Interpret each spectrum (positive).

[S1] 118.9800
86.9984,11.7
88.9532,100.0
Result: Reads as inorganic or metal-containing ion. This scan alone may not settle the call. Estimated probability 0.78. Observed at 640 s.

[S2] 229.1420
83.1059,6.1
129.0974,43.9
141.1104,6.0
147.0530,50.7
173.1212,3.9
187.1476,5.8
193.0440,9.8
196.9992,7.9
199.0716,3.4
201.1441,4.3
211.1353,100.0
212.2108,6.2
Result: Ion formula probably C12H21O4+. This scan alone may not settle the call. Observed at 640 s.

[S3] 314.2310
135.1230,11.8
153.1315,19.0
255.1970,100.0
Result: Ion formula probably C17H32NO4+. This scan alone may not settle the call. Estimated probability 0.65. Observed at 641 s.
Fragment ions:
- m/z 255.1970 C15H27O3+ loss of C2H5NO

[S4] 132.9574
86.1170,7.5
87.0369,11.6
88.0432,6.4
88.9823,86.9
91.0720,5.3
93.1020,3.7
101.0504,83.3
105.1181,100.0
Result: Reads as inorganic or metal-containing ion. This scan alone may not settle the call. Estimated probability 0.68. Observed at 641 s.

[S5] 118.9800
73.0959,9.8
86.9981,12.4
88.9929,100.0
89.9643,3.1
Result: Reads as inorganic or metal-containing ion. This scan alone may not settle the call. Estimated probability 0.78. Observed at 641 s.

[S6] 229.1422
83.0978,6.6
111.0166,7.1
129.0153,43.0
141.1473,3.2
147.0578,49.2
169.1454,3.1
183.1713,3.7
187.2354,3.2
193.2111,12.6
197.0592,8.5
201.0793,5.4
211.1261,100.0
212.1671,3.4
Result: Ion formula probably C12H21O4+. This scan alone may not settle the call. Much of the strong signal is not assigned to this ion. Observed at 641 s.

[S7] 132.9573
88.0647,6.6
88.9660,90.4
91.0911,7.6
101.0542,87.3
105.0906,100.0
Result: Reads as inorganic or metal-containing ion. This scan alone may not settle the call. Estimated probability 0.67. Observed at 642 s.

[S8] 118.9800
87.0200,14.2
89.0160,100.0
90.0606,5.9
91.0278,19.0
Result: Reads as inorganic or metal-containing ion. This scan alone may not settle the call. Estimated probability 0.78. Observed at 642 s.

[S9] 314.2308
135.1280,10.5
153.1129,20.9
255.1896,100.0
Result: Ion formula probably C17H32NO4+. This scan alone may not settle the call. Much of the strong signal is not assigned to this ion. Observed at 642 s.

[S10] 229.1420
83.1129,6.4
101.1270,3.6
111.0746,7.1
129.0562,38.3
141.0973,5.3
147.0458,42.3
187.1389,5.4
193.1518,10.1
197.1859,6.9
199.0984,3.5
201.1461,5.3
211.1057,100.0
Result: Ion formula probably C12H21O4+. This scan alone may not settle the call. Much of the strong signal is not assigned to this ion. Observed at 642 s.

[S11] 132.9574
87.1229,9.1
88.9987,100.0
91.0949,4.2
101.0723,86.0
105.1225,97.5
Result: Reads as inorganic or metal-containing ion. This scan alone may not settle the call. Estimated probability 0.55. Observed at 643 s.

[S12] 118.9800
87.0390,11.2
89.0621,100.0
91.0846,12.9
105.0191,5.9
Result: Reads as inorganic or metal-containing ion. This scan alone may not settle the call. Estimated probability 0.78. Observed at 643 s.

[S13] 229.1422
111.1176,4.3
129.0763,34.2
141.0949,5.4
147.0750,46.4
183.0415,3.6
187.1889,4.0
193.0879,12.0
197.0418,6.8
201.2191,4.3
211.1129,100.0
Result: Ion formula probably C12H21O4+. This scan alone may not settle the call. Much of the strong signal is not assigned to this ion. Observed at 643 s.

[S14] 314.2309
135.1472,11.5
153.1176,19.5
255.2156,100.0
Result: Ion formula probably C17H32NO4+. This scan alone may not settle the call. Much of the strong signal is not assigned to this ion. Observed at 643 s.

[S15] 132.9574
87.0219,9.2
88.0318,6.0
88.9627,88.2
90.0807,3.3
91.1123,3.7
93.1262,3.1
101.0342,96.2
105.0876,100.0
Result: Reads as inorganic or metal-containing ion. This scan alone may not settle the call. Estimated probability 0.59. Observed at 643 s.

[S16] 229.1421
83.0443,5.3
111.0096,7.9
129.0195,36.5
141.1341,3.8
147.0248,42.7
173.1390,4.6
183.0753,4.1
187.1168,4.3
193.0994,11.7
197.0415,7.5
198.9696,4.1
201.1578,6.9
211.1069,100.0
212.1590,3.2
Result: Ion formula probably C12H21O4+. This scan alone may not settle the call. Much of the strong signal is not assigned to this ion. Observed at 644 s.

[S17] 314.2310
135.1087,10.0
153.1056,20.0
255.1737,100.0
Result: Ion formula probably C17H32NO4+. This scan alone may not settle the call. Much of the strong signal is not assigned to this ion. Observed at 644 s.

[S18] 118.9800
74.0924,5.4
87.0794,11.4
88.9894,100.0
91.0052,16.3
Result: Reads as inorganic or metal-containing ion. This scan alone may not settle the call. Estimated probability 0.78. Observed at 644 s.

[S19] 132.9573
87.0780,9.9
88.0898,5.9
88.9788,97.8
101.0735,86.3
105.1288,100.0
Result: Reads as inorganic or metal-containing ion. This scan alone may not settle the call. Estimated probability 0.72. Observed at 645 s.

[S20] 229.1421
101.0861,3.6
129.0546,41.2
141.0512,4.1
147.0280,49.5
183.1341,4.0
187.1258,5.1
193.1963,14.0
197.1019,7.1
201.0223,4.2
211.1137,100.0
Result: Ion formula probably C12H21O4+. This scan alone may not settle the call. Much of the strong signal is not assigned to this ion. Observed at 645 s.

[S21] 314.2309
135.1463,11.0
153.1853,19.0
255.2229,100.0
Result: Ion formula probably C17H32NO4+. This scan alone may not settle the call. Much of the strong signal is not assigned to this ion. Observed at 645 s.

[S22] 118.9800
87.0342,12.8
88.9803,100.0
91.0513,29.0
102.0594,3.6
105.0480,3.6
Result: Reads as inorganic or metal-containing ion. This scan alone may not settle the call. Estimated probability 0.78. Observed at 646 s.

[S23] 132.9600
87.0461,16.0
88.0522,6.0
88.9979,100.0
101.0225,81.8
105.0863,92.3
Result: Reads as inorganic or metal-containing ion. This scan alone may not settle the call. Estimated probability 0.78. Observed at 646 s.

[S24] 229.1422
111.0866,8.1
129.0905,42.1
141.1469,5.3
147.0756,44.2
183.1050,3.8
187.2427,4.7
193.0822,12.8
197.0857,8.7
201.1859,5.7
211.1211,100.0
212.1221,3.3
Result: Ion formula probably C12H21O4+. This scan alone may not settle the call. Much of the strong signal is not assigned to this ion. Observed at 646 s.

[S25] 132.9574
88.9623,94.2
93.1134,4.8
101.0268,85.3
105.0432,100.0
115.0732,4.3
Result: Reads as inorganic or metal-containing ion. This scan alone may not settle the call. Estimated probability 0.69. Observed at 646 s.

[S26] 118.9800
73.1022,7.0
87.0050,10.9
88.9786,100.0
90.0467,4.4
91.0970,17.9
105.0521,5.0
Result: Reads as inorganic or metal-containing ion. This scan alone may not settle the call. Estimated probability 0.78. Observed at 647 s.

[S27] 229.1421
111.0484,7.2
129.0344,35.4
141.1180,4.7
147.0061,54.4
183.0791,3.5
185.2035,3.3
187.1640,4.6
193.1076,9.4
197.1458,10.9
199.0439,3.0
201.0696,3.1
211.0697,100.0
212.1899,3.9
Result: Ion formula probably C12H21O4+. This scan alone may not settle the call. Much of the strong signal is not assigned to this ion. Observed at 647 s.

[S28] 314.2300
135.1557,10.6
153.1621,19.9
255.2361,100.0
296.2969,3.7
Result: Ion formula probably C17H32NO4+. This scan alone may not settle the call. Much of the strong signal is not assigned to this ion. Observed at 647 s.

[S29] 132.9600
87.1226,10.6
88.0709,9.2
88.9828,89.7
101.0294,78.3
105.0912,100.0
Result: Reads as inorganic or metal-containing ion. This scan alone may not settle the call. Estimated probability 0.78. Observed at 647 s.

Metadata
Source: Homo sapiens
MS platform: LTQ Orbitrap Velos (Thermo Scientific)
Material: maternal plasma
Data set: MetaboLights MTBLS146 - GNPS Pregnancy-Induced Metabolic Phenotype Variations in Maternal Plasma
